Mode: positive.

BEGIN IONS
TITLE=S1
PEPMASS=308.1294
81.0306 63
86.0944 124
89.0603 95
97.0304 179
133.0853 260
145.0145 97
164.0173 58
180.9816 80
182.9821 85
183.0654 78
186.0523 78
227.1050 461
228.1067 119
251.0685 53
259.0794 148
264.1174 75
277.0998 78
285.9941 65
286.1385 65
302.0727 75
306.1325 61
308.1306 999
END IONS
By mass alone: 89.0603 C4H9O2+, 86.0944 C5H12N+. Often a marker: 89.0603 (polyethylene glycol unit), 86.0944 (leucine or isoleucine immonium); isomers are possible. Retention time: 2.6 min.

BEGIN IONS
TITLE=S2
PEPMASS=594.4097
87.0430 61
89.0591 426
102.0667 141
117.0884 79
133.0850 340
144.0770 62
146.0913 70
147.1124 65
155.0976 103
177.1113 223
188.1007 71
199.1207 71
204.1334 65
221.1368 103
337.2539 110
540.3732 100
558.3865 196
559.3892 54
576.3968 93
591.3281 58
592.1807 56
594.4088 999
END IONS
Candidate ion formulas, none certain: C32H56N3O7+ (score 0.25, explains 88%). Precursor loses H2O to 576.3968, 2 H2O to 558.3865, 3 H2O to 540.3732. By mass alone: 89.0591 C4H9O2+, 87.0430 C4H7O2+. Often a marker: 89.0591 (polyethylene glycol unit); isomers are possible. Retention time: 4.0 min.

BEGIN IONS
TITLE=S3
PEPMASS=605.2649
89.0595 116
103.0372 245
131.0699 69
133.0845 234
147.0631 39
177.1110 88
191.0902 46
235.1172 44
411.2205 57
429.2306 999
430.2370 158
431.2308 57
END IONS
Precursor loses C6H8O6 to 429.2306. By mass alone: 103.0372 C4H7O3+, 89.0595 C4H9O2+. Retention time: 2.7 min.

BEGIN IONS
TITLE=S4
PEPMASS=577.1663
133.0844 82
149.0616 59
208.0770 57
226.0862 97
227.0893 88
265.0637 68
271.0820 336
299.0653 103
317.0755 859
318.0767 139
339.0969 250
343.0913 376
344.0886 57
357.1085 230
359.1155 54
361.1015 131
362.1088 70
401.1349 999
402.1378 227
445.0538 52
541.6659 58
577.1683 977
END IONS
Candidate ion formulas, none certain: C26H29N2O13+ (score 0.10, explains 91%). Precursor loses C6H8O6 to 401.1349. Retention time: 4.1 min.

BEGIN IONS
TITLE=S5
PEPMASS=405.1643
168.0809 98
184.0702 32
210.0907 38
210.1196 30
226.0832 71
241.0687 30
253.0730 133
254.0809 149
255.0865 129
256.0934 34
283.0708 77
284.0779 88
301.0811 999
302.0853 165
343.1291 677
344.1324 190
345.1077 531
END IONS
Likely formula C20H24N2O7 ([M+H]+, ion C20H25N2O7+). Class: Benzene and substituted derivatives. Confidence 0.97. Retention time: 4.2 min.
Candidates for C20H24N2O7 [M+H]+, with the chance of each: CC1=C(C(=O)OCCO)C(c2cccc([N+](=O)[O-])c2)C(C(=O)OC(C)C)=C(C)N1 18%; CCCOC(=O)C1=C(C)NC(C)=C(C(=O)OCCO)C1c1cccc([N+](=O)[O-])c1 (in silico) 3%; something else 79%

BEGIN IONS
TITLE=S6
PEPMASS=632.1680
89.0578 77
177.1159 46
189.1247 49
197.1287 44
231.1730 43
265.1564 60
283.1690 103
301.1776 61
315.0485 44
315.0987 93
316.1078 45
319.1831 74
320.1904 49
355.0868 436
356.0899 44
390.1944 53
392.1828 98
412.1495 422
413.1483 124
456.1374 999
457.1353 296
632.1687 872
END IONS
Precursor loses C6H8O6 to 456.1374. By mass alone: 89.0578 C4H9O2+. Retention time: 3.9 min.

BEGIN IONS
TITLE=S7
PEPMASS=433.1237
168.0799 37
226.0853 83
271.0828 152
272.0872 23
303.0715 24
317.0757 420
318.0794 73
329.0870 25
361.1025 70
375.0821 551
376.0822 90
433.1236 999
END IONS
Candidate ion formulas, none certain: C20H21N2O9+ (score 0.17, explains 91%). Retention time: 3.9 min.

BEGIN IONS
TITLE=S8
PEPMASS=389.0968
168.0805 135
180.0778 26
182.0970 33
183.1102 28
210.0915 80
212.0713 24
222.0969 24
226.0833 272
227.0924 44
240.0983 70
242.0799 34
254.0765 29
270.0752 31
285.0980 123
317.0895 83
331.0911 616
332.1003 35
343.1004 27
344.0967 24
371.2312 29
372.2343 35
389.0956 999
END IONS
Candidate ion formulas, none certain: C18H17N2O8+ (score 0.19, explains 93%). Retention time: 4.3 min.

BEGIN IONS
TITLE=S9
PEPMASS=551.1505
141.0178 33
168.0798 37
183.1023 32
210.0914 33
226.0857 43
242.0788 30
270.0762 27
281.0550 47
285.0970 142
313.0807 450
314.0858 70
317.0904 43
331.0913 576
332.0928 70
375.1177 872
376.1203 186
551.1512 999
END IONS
Candidate ion formulas, none certain: C24H27N2O13+ (score 0.17, explains 100%). Precursor loses C6H8O6 to 375.1177. Retention time: 3.7 min.

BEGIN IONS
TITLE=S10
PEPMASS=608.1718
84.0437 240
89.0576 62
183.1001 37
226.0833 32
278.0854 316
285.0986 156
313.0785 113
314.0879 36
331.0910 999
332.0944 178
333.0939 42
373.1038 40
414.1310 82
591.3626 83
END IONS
Candidate ion formulas, none certain: C26H30N3O14+ (score 0.09, explains 92%). By mass alone: 89.0576 C4H9O2+. Retention time: 3.6 min.

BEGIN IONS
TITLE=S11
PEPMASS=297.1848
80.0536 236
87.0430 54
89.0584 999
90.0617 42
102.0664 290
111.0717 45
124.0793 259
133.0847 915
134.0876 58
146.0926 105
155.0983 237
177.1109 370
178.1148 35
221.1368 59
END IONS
By mass alone: 89.0584 C4H9O2+, 87.0430 C4H7O2+. Often a marker: 89.0584 (polyethylene glycol unit); isomers are possible. Retention time: 3.1 min.

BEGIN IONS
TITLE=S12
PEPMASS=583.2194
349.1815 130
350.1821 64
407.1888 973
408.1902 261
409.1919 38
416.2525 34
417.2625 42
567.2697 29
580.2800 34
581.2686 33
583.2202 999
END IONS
Likely formula C22H40O16 ([M+Na]+, ion C22H40NaO16+). This ion alone may not settle the call. Confidence 0.89. Retention time: 2.6 min.

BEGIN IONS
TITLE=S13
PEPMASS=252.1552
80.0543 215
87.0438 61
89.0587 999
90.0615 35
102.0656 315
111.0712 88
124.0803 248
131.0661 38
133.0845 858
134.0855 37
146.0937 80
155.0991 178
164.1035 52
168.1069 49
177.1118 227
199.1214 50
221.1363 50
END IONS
Candidate ion formulas, none certain: C9H22N3O5+ (score 0.11, explains 61%). By mass alone: 89.0587 C4H9O2+, 87.0438 C4H7O2+. Often a marker: 89.0587 (polyethylene glycol unit); isomers are possible. Retention time: 3.0 min.

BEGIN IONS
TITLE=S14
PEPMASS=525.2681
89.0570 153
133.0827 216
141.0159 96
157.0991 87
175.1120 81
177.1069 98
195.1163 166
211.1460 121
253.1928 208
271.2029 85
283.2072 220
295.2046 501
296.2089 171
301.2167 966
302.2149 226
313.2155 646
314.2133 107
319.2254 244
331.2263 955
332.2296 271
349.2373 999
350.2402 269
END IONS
Likely formula C27H40O10 ([M+H]+, ion C27H41O10+). Confidence 0.73. Retention time: 3.7 min.
Candidates for C27H40O10 [M+H]+, with the chance of each: CC12CC(=O)C3C(CCC4CC(O)CCC43C)C1CCC2C(=O)COC1OC(C(=O)O)C(O)C(O)C1O 8%; CC12CC(=O)C3C(CCC4CC(OC5OC(C(=O)O)C(O)C(O)C5O)CCC43C)C1CCC2C(=O)CO 7%; CC12CCC(=O)CC1CCC1C2CCC2(C)C1CCC2(O)C(=O)COC1OC(C(=O)O)C(O)C(O)C1O (in silico) 3%; something else 82%

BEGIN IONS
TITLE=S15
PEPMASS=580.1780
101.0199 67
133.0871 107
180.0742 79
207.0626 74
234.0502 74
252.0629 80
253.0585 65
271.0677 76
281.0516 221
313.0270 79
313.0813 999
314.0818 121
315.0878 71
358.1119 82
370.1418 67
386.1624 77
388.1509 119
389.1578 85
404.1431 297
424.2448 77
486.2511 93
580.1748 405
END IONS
Candidate ion formulas, none certain: C25H30N3O13+ (score 0.14, explains 92%). Precursor loses C6H8O6 to 404.1431. Retention time: 3.8 min.

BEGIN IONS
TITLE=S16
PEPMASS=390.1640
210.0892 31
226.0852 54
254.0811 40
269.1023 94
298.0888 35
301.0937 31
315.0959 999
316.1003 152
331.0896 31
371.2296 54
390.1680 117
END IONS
Likely formula C19H23N3O6 ([M+H]+, ion C19H24N3O6+). Confidence 0.83. Retention time: 3.7 min.
Candidates for C19H23N3O6 [M+H]+, with the chance of each: CNCCOC(=O)C1=C(C)N=C(C)C(C(=O)OC)C1c1cccc([N+](=O)[O-])c1 39%; something else 61%

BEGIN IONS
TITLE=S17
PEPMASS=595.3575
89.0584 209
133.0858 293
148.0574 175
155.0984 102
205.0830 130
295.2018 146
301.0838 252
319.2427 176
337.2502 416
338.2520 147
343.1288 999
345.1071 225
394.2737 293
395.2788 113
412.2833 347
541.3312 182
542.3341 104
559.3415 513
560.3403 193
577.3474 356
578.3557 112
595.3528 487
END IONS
Precursor loses H2O to 577.3474. By mass alone: 89.0584 C4H9O2+. Often a marker: 89.0584 (polyethylene glycol unit); isomers are possible. Retention time: 4.2 min.

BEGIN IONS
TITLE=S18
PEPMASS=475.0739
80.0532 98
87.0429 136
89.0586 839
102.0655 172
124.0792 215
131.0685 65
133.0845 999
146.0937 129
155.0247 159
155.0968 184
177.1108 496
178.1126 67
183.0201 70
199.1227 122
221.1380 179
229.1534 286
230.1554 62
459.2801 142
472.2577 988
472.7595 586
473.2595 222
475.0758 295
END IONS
By mass alone: 89.0586 C4H9O2+, 87.0429 C4H7O2+. Often a marker: 89.0586 (polyethylene glycol unit); isomers are possible. Retention time: 3.5 min.

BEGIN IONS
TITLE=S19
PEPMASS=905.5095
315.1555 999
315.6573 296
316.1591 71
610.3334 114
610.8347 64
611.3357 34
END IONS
Ion formula probably C50H70N6NaO8+. This ion alone may not settle the call. Confidence 0.63. Retention time: 3.1 min.

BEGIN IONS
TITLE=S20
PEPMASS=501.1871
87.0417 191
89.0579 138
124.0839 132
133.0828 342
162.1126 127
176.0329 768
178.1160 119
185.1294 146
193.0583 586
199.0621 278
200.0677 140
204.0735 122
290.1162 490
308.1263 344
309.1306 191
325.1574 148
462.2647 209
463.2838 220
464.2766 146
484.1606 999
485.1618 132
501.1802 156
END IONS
Precursor loses NH3 to 484.1606, C6H8O6 to 325.1574. By mass alone: 89.0579 C4H9O2+, 87.0417 C4H7O2+. Retention time: 4.0 min.

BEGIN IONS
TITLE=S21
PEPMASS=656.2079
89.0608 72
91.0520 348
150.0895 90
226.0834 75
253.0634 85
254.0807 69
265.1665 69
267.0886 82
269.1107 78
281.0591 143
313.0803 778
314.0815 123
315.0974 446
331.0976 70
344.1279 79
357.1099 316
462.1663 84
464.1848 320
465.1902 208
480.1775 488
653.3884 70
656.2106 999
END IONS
Precursor loses C6H8O6 to 480.1775. By mass alone: 89.0608 C4H9O2+. Retention time: 4.5 min.

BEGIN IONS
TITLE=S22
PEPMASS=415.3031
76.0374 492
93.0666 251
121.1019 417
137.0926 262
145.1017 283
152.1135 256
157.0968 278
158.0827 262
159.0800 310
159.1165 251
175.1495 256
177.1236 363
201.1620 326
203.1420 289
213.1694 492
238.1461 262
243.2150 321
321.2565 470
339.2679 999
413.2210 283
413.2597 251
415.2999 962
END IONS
By mass alone: 121.1019 C9H13+, 76.0374 C2H6NO2+. Retention time: 4.1 min.

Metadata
Source: Homo sapiens
Mass spectrometer: maXis impact HD
Method: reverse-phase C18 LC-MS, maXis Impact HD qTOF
Extract: 90% ethanol-water
Material: stool (fecal swab)
Dataset: American Gut Phase 1 - Metabolomics
Tags: human, stool, fecal, metabolome
